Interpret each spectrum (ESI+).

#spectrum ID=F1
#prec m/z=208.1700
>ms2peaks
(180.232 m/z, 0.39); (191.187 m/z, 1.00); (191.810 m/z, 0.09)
Ion formula C13H22NO+; adduct and structure open. A better scan would help confirm this. Some main peaks are unassigned, so the spectrum may be mixed. RT 27.7 min.

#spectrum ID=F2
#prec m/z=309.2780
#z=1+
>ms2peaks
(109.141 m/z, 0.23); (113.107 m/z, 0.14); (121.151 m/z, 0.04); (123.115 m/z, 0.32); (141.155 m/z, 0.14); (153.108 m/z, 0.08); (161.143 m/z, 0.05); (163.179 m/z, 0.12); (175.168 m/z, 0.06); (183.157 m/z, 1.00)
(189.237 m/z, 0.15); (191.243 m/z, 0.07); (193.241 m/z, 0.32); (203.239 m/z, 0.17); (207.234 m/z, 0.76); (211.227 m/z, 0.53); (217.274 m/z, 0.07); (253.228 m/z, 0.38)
Ion formula C20H37O2+; adduct and structure open. A better scan would help confirm this. Some main peaks are unassigned, so the spectrum may be mixed. RT 27.3 min.

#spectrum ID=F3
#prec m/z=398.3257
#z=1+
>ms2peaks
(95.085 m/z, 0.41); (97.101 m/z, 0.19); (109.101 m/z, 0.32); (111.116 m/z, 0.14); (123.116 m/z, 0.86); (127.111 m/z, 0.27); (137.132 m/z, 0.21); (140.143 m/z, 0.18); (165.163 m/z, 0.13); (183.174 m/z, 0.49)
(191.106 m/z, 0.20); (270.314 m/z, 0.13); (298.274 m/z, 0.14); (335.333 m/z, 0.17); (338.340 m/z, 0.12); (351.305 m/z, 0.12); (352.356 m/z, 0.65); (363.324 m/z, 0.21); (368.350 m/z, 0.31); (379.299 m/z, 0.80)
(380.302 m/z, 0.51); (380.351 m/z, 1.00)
Small ions: 140.143 C9H18N+, 137.132 C10H17+, 123.116 C9H15+, 111.116 C8H15+, 109.101 C8H13+, 97.101 C7H13+, 95.085 C7H11+. RT 27.7 min.

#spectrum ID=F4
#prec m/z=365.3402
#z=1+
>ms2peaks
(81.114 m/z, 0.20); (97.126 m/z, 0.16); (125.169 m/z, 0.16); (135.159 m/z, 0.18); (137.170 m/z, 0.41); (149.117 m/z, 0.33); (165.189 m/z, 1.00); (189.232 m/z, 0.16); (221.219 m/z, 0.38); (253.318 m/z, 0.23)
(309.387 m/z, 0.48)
Ion formula C24H45O2+; adduct and structure open. A better scan would help confirm this. Some main peaks are unassigned, so the spectrum may be mixed. RT 27.2 min.

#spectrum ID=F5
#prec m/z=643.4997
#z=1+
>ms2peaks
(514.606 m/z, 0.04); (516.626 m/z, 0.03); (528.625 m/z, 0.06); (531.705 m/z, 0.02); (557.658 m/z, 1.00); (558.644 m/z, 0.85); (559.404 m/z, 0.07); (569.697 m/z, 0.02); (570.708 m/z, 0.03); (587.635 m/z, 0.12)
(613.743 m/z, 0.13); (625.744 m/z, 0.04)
Reads as inorganic or metal-containing ion. A better scan would help confirm this. (p = 0.77). RT 27.0 min.

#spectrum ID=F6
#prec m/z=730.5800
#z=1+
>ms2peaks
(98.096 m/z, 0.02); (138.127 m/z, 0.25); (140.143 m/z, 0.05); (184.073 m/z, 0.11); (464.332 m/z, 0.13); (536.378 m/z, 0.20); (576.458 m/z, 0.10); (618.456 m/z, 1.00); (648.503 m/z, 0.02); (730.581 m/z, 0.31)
Candidate ion formulas, none certain: C41H80NO9+ (score 0.57, explains 98%). Top candidate: [M+H]+ of C41H79NO9. Under C41H80NO9+: fragment formulas: 618.456 C33H64NO9+, 536.378 C27H54NO9+, 140.143 C9H18N+, 138.127 C9H16N+. RT 27.7 min.

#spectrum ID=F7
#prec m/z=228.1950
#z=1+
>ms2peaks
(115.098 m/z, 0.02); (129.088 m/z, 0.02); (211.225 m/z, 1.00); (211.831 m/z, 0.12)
Ion formula C13H26NO2+; adduct and structure open. Some main peaks are unassigned, so the spectrum may be mixed. RT 27.5 min.

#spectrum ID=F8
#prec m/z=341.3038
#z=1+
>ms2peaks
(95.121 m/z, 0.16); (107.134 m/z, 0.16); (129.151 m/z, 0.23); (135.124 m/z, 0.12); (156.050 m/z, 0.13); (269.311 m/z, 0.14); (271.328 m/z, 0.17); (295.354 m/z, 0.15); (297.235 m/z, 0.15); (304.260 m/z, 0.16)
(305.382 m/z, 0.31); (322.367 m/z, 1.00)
Ion formula C21H41O3+; adduct and structure open. A better scan would help confirm this. Some main peaks are unassigned, so the spectrum may be mixed. RT 27.8 min.

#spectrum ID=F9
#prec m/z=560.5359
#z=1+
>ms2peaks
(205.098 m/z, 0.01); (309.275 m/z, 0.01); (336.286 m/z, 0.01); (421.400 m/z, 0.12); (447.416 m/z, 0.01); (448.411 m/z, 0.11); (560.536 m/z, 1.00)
Candidate ion formulas, none certain: C37H70NO2+ (score 0.51, explains 73%). Under C37H70NO2+: peaks explained: 448.411 C29H54NO2+, 447.416 C30H55O2+, 421.400 C28H53O2+. RT 27.1 min.

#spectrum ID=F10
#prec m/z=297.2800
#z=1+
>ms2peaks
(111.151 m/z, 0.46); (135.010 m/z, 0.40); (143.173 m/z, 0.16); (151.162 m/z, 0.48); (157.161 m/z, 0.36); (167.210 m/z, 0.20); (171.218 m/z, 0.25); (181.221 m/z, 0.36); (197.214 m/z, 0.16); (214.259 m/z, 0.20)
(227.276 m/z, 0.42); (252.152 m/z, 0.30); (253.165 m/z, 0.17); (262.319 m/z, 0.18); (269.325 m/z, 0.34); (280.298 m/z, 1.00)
Ion formula probably C19H37O2+. A better scan would help confirm this. Some main peaks are unassigned, so the spectrum may be mixed. RT 27.3 min.

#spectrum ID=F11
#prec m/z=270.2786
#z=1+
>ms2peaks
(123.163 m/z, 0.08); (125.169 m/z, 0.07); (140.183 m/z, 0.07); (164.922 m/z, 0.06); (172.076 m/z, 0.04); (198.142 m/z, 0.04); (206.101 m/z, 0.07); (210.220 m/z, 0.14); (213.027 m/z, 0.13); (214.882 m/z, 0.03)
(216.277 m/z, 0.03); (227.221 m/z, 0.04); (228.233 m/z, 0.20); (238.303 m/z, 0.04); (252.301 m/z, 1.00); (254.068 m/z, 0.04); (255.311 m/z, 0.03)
Ion formula probably C17H36NO+. Some main peaks are unassigned, so the spectrum may be mixed. RT 27.3 min.

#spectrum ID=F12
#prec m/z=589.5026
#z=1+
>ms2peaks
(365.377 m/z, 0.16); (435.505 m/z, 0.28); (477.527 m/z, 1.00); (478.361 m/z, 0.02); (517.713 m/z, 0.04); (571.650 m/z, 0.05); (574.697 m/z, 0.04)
Reads as inorganic or metal-containing ion. A better scan would help confirm this. (p = 0.78). RT 27.6 min.

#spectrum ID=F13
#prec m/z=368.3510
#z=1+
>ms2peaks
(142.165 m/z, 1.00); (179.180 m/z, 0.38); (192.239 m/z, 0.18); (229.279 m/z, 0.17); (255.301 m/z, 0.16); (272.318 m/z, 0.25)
Ion formula probably C23H46NO2+. Some main peaks are unassigned, so the spectrum may be mixed. RT 27.8 min.

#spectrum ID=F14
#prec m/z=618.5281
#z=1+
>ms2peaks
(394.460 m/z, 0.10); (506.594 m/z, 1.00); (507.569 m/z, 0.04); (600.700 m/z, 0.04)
Reads as inorganic or metal-containing ion. A better scan would help confirm this. (p = 0.78). RT 27.1 min.

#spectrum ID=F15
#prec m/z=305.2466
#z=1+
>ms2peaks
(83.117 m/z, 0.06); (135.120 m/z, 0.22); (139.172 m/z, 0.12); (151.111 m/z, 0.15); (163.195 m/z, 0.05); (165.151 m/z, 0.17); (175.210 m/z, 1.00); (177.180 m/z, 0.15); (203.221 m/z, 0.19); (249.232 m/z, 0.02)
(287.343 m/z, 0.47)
Ion formula C20H33O2+; adduct and structure open. A better scan would help confirm this. Some main peaks are unassigned, so the spectrum may be mixed. RT 27.7 min.

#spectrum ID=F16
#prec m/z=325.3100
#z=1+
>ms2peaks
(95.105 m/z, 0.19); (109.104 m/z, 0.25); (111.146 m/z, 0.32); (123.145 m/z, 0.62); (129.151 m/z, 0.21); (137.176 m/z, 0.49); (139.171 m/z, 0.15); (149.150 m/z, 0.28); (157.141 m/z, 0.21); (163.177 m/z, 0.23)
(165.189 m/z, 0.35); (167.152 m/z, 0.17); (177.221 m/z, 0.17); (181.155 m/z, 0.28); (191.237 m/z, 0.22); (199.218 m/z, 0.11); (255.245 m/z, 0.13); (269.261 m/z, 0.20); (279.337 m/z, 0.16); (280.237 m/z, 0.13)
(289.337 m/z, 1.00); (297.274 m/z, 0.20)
Ion formula C21H41O2+; adduct and structure open. A better scan would help confirm this. Some main peaks are unassigned, so the spectrum may be mixed. RT 27.3 min.

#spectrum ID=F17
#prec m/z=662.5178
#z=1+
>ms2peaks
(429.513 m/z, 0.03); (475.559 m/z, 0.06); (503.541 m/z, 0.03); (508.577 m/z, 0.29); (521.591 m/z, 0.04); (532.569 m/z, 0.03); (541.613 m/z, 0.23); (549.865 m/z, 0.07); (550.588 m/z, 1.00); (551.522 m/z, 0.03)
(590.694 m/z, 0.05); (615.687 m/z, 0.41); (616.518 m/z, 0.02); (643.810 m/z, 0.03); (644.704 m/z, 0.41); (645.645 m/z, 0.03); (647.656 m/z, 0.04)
Reads as inorganic or metal-containing ion. (p = 0.80). RT 27.2 min.

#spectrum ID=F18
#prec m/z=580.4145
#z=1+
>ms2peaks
(356.233 m/z, 0.03); (395.269 m/z, 0.02); (412.295 m/z, 0.26) "C25H38N3O2+"; (413.300 m/z, 0.03); (440.290 m/z, 0.38) "C26H38N3O3+"; (441.293 m/z, 0.05); (496.352 m/z, 1.00) "C30H46N3O3+ (C5H8O lost)"; (497.355 m/z, 0.16); (580.409 m/z, 0.02) "C35H54N3O4+ precursor"
Ion formula probably C35H54N3O4+. (p = 0.64). RT 27.5 min.

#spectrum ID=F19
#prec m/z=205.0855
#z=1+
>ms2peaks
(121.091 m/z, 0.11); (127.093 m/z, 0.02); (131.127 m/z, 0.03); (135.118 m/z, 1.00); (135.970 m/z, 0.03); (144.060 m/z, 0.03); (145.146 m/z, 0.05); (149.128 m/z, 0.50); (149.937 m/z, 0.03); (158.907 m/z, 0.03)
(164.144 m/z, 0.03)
Ion formula probably C12H13O3+. A better scan would help confirm this. Some main peaks are unassigned, so the spectrum may be mixed. RT 27.1 min.

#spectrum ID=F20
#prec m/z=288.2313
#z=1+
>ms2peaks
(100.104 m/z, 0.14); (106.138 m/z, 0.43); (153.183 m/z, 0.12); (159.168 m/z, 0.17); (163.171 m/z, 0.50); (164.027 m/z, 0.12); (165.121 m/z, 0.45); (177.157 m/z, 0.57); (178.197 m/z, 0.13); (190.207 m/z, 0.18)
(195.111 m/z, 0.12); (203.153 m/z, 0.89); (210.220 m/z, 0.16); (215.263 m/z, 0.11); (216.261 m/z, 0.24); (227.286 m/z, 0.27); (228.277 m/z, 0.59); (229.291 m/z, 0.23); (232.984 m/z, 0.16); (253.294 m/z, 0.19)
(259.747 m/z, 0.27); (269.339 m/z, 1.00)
Ion formula probably C19H30NO+. A better scan would help confirm this. RT 27.2 min.

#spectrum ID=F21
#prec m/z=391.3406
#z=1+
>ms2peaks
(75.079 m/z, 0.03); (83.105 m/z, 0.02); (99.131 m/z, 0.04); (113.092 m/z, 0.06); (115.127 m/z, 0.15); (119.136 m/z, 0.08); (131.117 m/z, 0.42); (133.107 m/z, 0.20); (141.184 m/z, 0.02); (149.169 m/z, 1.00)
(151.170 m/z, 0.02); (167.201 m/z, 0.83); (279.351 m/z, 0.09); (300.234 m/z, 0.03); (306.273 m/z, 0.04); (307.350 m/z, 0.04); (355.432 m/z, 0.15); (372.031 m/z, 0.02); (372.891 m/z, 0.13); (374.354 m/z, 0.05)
Ion formula C22H47O5+; adduct and structure open. A better scan would help confirm this. Some main peaks are unassigned, so the spectrum may be mixed. RT 27.6 min.

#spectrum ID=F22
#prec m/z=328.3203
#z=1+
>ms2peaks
(97.101 m/z, 0.04); (111.117 m/z, 0.02); (170.153 m/z, 0.02); (184.169 m/z, 0.02); (198.184 m/z, 0.03); (212.200 m/z, 0.03); (226.216 m/z, 0.03); (240.231 m/z, 0.04); (243.174 m/z, 0.02); (244.177 m/z, 0.03)
(254.247 m/z, 0.07) "C16H32NO+ (C4H10O lost)"; (267.267 m/z, 0.18) "C18H35O+ (C2H7NO lost)"; (282.279 m/z, 0.02); (298.309 m/z, 0.04); (300.289 m/z, 0.05) "C18H38NO2+ (C2H4 lost)"; (310.310 m/z, 1.00) "C20H40NO+ (H2O lost)"; (328.320 m/z, 0.46) "C20H42NO2+ precursor"
[M+H]+ of C20H41NO2; a weak lead is NAE 18:0, CCCCCCCCCCCCCCCCCC(=O)NCCO or something close to it. (p = 0.57). RT 27.2 min.
Structure candidates for C20H41NO2 [M+H]+, most likely first: NAE 18:0, CCCCCCCCCCCCCCCCCC(=O)NCCO: 35%; N-(hydroxymethyl)-N-methyloctadecanamide, CCCCCCCCCCCCCCCCCC(=O)N(C)CO: 7%; other: 58%

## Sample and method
Species: Homo sapiens
MS platform: LTQ Orbitrap Velos
Study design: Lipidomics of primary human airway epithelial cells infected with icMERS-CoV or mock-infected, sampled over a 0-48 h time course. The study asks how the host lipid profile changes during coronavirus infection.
Run details: treatment: icMERS-CoV infection; material: primary human airway epithelial cells; time: 24 h; method: lipidomics LC-MS/MS positive mode, HSS T3 column, LTQ Orbitrap Velos
Study: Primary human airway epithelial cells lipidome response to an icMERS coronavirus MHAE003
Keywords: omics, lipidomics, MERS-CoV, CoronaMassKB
